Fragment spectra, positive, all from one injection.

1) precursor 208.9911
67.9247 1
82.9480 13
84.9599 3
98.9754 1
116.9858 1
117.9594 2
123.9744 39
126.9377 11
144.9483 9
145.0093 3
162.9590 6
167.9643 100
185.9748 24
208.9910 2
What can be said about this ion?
Reads as inorganic or metal-containing ion. Retention time: 0.6 min.

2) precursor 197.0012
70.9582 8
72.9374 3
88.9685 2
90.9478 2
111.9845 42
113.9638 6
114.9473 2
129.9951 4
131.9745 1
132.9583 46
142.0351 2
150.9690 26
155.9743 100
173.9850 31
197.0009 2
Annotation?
Reads as inorganic or metal-containing ion. Retention time: 0.6 min.

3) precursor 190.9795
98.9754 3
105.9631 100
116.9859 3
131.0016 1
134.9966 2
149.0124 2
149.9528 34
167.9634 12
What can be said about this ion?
Reads as inorganic or metal-containing ion. Retention time: 0.6 min.

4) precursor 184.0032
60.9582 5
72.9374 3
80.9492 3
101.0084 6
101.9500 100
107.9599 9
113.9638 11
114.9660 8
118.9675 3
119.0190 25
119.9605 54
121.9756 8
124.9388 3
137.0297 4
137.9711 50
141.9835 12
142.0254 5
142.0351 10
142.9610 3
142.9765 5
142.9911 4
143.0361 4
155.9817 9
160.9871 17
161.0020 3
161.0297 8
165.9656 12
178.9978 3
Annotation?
Reads as inorganic or metal-containing ion. Retention time: 0.7 min.

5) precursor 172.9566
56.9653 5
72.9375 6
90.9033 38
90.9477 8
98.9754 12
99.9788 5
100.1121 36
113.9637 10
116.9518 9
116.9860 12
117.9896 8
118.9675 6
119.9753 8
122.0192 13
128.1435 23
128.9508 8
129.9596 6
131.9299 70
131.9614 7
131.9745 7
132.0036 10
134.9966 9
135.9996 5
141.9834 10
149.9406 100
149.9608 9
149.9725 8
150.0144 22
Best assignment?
Reads as iron adduct ion (FeC4H6N2Cl+). Retention time: 0.7 min.

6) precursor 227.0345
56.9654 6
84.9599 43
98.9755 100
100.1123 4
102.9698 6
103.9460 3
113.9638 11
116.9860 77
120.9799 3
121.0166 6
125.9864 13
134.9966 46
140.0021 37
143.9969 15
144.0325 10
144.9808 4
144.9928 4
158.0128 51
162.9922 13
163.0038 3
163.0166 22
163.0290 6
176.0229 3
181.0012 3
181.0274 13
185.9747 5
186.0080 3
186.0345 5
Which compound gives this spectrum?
Reads as calcium adduct ion (CaC7H11N2O4+). Retention time: 0.7 min.

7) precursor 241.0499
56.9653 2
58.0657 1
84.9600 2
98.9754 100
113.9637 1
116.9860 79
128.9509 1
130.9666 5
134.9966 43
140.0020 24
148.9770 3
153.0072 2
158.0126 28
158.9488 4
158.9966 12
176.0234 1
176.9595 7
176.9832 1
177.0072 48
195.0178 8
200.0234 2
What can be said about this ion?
Reads as calcium adduct ion (CaC8H13N2O4+). Retention time: 0.7 min.

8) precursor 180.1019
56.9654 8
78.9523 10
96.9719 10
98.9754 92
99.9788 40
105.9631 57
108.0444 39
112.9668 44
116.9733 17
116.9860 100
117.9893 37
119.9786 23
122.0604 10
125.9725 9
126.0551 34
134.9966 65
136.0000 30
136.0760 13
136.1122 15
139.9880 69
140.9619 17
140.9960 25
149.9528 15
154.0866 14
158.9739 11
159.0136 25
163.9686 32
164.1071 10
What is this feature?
Ion C10H14NO2+, likely [M+H]+ of C10H13NO2; structure open. Much of the strong signal is not assigned to this ion. Retention time: 0.7 min.

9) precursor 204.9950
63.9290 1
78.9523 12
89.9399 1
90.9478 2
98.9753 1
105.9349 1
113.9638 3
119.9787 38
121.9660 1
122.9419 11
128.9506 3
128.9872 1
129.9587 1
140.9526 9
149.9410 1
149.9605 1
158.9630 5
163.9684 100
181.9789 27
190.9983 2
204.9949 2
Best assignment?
Reads as inorganic or metal-containing ion. Retention time: 0.7 min.

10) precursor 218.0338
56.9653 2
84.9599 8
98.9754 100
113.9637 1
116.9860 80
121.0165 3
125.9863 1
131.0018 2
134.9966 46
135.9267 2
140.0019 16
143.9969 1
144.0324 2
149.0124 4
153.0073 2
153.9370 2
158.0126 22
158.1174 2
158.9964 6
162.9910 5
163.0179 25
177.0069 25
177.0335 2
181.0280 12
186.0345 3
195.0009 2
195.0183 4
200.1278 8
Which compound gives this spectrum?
Reads as inorganic or metal-containing ion. Retention time: 0.7 min.

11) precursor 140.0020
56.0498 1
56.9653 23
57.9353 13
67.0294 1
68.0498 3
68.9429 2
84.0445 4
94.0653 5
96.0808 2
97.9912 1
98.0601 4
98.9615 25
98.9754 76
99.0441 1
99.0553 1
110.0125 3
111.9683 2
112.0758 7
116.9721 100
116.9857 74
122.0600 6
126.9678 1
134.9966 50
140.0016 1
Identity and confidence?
Reads as inorganic or metal-containing ion. Retention time: 0.7 min.

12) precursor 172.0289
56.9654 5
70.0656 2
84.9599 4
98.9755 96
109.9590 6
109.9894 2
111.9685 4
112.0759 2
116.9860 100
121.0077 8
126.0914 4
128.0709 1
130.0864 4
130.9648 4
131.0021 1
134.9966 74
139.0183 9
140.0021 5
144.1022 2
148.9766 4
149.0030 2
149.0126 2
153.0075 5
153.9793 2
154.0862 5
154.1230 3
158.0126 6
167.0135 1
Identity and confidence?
Reads as calcium adduct ion (CaC5H10NO3+). Retention time: 0.8 min.

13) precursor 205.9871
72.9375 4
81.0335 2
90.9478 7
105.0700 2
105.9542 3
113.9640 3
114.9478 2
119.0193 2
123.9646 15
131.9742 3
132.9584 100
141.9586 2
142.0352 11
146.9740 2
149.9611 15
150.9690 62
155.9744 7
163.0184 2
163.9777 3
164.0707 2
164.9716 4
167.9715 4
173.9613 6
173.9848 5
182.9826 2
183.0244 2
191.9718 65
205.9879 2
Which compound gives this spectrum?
Reads as inorganic or metal-containing ion. Retention time: 0.8 min.

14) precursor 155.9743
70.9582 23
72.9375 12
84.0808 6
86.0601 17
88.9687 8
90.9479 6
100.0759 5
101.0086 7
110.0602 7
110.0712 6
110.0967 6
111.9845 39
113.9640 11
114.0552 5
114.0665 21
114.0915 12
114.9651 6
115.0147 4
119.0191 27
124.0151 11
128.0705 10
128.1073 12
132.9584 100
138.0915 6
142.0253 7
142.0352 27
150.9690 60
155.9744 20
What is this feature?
Reads as inorganic or metal-containing ion. Retention time: 0.8 min.

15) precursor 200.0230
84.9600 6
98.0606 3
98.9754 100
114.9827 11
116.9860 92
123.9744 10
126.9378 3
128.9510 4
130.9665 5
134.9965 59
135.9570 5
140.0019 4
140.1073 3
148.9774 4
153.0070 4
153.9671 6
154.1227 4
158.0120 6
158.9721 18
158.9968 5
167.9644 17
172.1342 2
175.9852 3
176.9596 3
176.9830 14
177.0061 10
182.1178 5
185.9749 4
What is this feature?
Reads as inorganic or metal-containing ion. Retention time: 0.8 min.

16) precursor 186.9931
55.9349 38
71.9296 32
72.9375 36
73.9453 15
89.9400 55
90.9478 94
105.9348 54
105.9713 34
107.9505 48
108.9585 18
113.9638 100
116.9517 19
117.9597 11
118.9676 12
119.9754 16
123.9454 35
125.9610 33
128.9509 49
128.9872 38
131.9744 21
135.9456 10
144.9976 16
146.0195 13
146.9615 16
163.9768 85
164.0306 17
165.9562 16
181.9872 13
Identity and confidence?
Reads as inorganic or metal-containing ion. Retention time: 0.8 min.

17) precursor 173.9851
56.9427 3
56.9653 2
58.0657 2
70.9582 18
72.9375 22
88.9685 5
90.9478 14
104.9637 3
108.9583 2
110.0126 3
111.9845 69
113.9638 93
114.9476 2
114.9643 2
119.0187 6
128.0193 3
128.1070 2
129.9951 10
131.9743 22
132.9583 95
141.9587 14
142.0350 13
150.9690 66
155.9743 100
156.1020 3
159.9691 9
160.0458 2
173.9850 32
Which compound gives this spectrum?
Reads as inorganic or metal-containing ion. Retention time: 0.8 min.

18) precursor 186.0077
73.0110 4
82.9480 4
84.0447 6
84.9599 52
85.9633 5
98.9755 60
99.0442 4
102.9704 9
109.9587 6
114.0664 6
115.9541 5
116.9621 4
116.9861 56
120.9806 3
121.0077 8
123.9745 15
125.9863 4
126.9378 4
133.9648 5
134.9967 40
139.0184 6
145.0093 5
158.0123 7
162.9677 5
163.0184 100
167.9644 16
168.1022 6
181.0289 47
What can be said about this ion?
Reads as calcium adduct ion (CaC6H7N2ONa+). Retention time: 0.9 min.

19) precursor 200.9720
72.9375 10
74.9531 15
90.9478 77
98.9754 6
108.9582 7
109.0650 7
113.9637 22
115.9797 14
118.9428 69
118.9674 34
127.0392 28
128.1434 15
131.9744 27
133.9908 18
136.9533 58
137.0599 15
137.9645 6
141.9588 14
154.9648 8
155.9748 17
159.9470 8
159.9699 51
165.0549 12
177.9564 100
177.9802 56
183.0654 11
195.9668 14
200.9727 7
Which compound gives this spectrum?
Reads as inorganic or metal-containing ion. Retention time: 0.9 min.

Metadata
Instrument: Q Exactive
Sample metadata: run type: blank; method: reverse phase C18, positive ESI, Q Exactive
Dataset: Burger ingredients common human diet
